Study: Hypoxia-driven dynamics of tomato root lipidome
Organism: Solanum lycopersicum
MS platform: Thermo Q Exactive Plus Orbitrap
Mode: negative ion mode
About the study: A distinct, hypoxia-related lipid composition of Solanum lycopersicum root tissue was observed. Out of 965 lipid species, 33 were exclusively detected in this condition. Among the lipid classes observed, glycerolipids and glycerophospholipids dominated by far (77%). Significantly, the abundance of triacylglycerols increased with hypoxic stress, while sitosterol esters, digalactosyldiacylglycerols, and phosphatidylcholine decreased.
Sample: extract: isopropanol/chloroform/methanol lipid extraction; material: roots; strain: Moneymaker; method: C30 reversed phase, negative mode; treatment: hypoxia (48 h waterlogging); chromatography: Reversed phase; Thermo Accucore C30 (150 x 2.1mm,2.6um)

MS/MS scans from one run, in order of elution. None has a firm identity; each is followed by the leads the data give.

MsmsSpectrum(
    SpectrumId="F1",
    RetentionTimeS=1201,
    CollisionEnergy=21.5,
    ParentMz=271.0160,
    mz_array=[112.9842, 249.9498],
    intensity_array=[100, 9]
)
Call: Likely inorganic or metal-containing ion. A better scan would help confirm this. Confidence 0.78.

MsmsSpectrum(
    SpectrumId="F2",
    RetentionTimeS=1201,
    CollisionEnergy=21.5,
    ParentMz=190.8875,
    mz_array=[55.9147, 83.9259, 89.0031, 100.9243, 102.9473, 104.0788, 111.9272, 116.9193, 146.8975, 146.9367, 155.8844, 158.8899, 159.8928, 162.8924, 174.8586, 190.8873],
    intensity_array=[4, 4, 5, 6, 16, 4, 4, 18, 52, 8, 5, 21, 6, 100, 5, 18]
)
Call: Likely inorganic or metal-containing ion. Confidence 0.80. The spectrum may be mixed.

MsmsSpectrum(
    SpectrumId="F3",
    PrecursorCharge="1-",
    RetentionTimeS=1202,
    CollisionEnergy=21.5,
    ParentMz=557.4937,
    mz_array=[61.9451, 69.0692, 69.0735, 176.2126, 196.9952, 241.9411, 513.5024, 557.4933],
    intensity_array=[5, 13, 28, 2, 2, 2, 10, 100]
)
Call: Best ion formula, uncertain: C37H65O3-.

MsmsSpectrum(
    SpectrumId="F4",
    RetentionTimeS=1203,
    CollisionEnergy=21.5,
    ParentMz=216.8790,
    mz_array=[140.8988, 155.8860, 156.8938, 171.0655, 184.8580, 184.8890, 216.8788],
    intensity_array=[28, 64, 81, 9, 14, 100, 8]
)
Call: Likely inorganic or metal-containing ion. Confidence 0.80.

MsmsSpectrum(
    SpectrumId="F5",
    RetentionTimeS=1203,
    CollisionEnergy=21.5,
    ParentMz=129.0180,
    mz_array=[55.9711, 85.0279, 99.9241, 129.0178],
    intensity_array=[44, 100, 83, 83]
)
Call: Likely inorganic or metal-containing ion. A better scan would help confirm this. Confidence 0.78. The spectrum may be mixed.

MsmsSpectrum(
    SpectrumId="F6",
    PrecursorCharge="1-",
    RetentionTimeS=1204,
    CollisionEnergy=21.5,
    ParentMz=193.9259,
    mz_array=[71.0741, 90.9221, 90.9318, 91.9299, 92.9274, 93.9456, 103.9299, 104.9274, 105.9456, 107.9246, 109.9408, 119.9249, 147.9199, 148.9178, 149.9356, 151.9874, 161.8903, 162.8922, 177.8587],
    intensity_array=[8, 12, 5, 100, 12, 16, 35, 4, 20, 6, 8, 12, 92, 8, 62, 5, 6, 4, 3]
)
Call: Likely inorganic or metal-containing ion. Confidence 0.80.

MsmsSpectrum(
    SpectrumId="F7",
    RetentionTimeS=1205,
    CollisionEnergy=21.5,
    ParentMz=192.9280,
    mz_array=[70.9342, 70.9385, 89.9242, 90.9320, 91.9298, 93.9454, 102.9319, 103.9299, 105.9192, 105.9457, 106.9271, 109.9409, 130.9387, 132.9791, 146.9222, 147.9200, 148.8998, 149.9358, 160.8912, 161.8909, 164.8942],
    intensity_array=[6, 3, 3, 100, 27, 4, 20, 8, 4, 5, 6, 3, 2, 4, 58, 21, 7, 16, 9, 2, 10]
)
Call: Likely inorganic or metal-containing ion. Confidence 0.80.

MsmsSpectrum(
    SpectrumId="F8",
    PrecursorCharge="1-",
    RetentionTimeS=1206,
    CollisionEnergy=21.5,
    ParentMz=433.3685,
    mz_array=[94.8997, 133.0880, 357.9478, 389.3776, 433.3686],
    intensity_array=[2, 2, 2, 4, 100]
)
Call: Best ion formula, uncertain: C28H49O3-.

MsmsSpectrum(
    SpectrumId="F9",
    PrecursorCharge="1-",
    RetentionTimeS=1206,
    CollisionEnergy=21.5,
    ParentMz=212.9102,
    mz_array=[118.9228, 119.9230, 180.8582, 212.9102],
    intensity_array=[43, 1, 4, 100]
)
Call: Likely inorganic or metal-containing ion. Confidence 0.80.

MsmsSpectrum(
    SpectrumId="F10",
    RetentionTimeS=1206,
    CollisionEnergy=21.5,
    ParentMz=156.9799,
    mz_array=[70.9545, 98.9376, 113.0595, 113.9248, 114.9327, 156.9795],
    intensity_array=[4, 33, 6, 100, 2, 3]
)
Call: Likely inorganic or metal-containing ion. Confidence 0.80.

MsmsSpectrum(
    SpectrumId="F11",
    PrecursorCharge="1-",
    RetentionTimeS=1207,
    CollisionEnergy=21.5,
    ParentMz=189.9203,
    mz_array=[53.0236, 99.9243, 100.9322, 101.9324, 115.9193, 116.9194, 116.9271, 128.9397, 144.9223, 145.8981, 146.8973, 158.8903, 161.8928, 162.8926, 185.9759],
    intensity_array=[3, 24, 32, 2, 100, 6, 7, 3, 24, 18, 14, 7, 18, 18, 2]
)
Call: Likely inorganic or metal-containing ion. Confidence 0.80.

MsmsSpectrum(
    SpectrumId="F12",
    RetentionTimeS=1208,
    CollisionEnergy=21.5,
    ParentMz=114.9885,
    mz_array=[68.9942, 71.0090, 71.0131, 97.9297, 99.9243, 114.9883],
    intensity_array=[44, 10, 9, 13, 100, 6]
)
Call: Likely inorganic or metal-containing ion. A better scan would help confirm this. Confidence 0.78. The spectrum may be mixed.

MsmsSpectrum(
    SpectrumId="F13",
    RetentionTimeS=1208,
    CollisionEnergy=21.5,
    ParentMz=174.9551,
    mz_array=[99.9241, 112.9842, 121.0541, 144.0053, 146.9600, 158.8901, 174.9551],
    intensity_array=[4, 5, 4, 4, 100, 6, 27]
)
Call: Likely inorganic or metal-containing ion. A better scan would help confirm this. Confidence 0.78.

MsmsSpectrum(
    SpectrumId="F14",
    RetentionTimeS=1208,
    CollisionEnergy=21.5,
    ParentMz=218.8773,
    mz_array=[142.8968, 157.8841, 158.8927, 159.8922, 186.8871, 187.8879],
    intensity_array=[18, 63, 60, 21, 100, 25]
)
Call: Likely inorganic or metal-containing ion. Confidence 0.80.

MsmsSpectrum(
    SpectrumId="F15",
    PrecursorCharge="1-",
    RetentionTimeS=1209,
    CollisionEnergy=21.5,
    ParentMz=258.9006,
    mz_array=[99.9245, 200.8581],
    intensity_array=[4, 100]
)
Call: Likely inorganic or metal-containing ion. A better scan would help confirm this. Confidence 0.78.

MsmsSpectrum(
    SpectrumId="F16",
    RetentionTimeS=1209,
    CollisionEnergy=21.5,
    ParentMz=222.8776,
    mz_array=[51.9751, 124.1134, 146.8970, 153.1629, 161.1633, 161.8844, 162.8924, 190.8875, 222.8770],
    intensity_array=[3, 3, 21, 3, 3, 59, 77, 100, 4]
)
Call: Likely inorganic or metal-containing ion. Confidence 0.80.
